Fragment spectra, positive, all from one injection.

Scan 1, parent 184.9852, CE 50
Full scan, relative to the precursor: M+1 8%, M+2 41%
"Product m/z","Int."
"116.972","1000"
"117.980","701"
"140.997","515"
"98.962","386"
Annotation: Likely inorganic or metal-containing ion. (p = 0.65). Observed at 4.5 min.

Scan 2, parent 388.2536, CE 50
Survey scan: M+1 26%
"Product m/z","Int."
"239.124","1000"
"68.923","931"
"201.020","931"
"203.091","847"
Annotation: Ion formula probably C16H38NO9+. A better scan would help confirm this. Much of the strong signal is not assigned to this ion. Observed at 4.5 min.

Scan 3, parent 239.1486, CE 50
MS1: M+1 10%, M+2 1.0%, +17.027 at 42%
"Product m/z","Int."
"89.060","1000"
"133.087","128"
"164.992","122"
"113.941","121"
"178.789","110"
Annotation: Tentatively pentaethylene glycol, OCCOCCOCCOCCOCCO (C10H22O6, [M+H]+). (p = 0.59). Observed at 4.5 min.
Ranked candidates for C10H22O6 [M+H]+: pentaethylene glycol, OCCOCCOCCOCCOCCO (59%) | none of these (41%)

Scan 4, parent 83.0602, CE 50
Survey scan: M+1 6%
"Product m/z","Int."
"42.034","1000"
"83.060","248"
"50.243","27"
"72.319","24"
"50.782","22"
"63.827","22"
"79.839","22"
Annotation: Composition C4H7N2+; not identified further. A better scan would help confirm this. (p = 0.98). Observed at 4.5 min.

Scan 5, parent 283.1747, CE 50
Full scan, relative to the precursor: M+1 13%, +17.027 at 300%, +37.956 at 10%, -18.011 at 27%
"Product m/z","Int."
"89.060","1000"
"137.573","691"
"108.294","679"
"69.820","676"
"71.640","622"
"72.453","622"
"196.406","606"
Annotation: Composition C12H27O7+; not identified further. A better scan would help confirm this. Much of the strong signal is not assigned to this ion. Observed at 4.5 min.

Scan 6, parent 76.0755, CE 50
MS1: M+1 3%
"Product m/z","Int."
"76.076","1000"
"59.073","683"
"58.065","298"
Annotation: Mass differences fit H2O to 58.065. Composition C3H10NO+; not identified further. Class: Organonitrogen compounds. May be an in-source fragment. (p = 1.00). Observed at 4.5 min.

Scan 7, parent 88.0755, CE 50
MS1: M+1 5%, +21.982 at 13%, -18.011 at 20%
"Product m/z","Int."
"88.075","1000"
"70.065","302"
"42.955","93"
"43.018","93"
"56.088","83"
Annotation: Mass differences fit H2O to 70.065, C2H7N to 43.018. Assigned ions: 70.065 C4H8N+, 43.018 C2H3O+. Likely formula C4H9NO ([M+H]+, ion C4H10NO+). (p = 0.83). Observed at 4.5 min.
Ranked candidates for C4H9NO [M+H]+: 2-(1-Aziridinyl)ethanol, OCCN1CC1 (32%) | 3-aminobut-3-en-2-ol, C=C(N)C(C)O (5%) | (1-methylaziridin-2-yl)methanol, CN1CC1CO (3%) | none of these (60%)

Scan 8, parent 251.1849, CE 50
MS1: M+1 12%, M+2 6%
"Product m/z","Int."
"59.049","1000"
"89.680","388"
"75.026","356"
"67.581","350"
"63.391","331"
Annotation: Ion formula probably C12H27O5+. A better scan would help confirm this. Much of the strong signal is not assigned to this ion. Observed at 4.5 min.

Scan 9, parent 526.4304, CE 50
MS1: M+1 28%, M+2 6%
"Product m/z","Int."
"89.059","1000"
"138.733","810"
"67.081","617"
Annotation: Ion formula probably C27H60NO8+. A better scan would help confirm this. Much of the strong signal is not assigned to this ion. Observed at 4.5 min.

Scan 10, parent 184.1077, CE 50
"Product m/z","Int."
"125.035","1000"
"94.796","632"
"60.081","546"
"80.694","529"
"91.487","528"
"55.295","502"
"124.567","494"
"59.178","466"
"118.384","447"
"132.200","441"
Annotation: Mass differences fit C3H9N to 125.035. Fragment formulas: 125.035 C5H5N2O2+, 60.081 C3H10N+. Likely formula C8H13N3O2 ([M+H]+, ion C8H14N3O2+). Much of the strong signal is not assigned to this ion. Observed at 4.5 min.

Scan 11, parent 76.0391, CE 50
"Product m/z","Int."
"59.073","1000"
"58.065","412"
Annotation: Composition C2H6NO2+; not identified further. Much of the strong signal is not assigned to this ion. The spectrum may be mixed. Observed at 4.5 min.

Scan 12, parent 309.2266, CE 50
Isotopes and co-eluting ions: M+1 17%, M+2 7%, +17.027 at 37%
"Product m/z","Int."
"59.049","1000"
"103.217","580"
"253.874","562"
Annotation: Composition C15H33O6+; not identified further. A better scan would help confirm this. Much of the strong signal is not assigned to this ion. Observed at 4.5 min.

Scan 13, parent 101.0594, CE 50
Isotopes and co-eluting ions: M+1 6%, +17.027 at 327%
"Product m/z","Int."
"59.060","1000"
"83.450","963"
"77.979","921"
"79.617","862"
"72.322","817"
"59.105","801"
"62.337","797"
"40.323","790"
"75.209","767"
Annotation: Composition C5H9O2+; not identified further. A better scan would help confirm this. Much of the strong signal is not assigned to this ion. Observed at 4.5 min.

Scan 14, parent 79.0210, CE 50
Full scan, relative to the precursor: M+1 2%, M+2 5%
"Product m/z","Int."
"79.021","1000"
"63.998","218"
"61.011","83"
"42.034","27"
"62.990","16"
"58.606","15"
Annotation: Mass differences fit H2O to 61.011. [M+H]+ of C2H6OS, probably Dimethyl sulfoxide, C[S+](C)[O-]. (p = 0.89). Observed at 4.5 min.
Ranked candidates for C2H6OS [M+H]+: Dimethyl sulfoxide, C[S+](C)[O-] (89%) | none of these (11%)

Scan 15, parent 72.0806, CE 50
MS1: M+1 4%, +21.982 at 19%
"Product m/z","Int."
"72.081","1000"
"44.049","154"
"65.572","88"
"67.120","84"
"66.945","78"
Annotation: Mass differences fit C2H4 to 44.049. Composition C4H10N+; not identified further. A better scan would help confirm this. Observed at 4.5 min.

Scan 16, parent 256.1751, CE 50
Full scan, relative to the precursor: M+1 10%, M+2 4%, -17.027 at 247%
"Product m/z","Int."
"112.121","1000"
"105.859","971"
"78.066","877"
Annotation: Ion formula probably C10H26NO6+. Another ion of the same compound would help confirm this. Much of the strong signal is not assigned to this ion. Observed at 4.5 min.

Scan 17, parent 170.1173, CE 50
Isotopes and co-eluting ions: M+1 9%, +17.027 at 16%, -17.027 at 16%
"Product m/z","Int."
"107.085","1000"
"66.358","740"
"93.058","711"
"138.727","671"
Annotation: Composition C9H16NO2+; not identified further. A better scan would help confirm this. (p = 0.95). Observed at 4.5 min.
Ranked candidates for C9H12O2 [M+NH4]+: 9-methyl-4-oxatricyclo[4.2.1.03,7]nonan-5-one, CC1C2CC3OC(=O)C1C3C2 (8%) | 9-methyl-7-oxatricyclo[4.3.0.03,9]nonan-8-one, CC12C(=O)OC3CCC1CC32 (3%) | none of these (89%)

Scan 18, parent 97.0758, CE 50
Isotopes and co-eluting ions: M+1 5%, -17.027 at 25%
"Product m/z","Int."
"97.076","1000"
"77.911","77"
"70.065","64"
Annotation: Mass differences fit HCN to 70.065. Composition C5H9N2+; not identified further. A better scan would help confirm this. Observed at 4.5 min.

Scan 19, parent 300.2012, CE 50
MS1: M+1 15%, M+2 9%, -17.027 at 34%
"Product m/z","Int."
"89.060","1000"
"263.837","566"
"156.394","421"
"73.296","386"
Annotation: Ion formula probably C12H30NO7+. A better scan would help confirm this. Much of the strong signal is not assigned to this ion. Observed at 4.5 min.

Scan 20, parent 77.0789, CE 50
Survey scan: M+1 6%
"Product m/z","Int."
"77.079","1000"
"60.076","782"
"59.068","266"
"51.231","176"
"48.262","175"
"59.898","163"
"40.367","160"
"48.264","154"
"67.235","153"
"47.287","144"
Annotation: Mass differences fit H2O to 59.068. Composition C3H10NO+; not identified further. The selected precursor is its M+1 isotope peak. Observed at 4.5 min.

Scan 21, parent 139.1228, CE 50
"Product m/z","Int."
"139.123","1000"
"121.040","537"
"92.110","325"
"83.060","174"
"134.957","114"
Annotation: Mass differences fit C4H8 to 83.060. Composition C8H15N2+; not identified further. The spectrum may be mixed. Observed at 4.5 min.

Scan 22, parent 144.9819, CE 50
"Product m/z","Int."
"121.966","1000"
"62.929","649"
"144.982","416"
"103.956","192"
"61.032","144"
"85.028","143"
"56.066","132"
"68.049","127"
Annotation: Likely inorganic or metal-containing ion. A better scan would help confirm this. (p = 0.78). Observed at 4.5 min.

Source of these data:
Source: Homo sapiens (uninfected)
Mass spectrometer: Thermo Orbitrap Exploris 240
Material: red blood cells
Dose: 41 µM
Time: 8 h
Health: uninfected
Sample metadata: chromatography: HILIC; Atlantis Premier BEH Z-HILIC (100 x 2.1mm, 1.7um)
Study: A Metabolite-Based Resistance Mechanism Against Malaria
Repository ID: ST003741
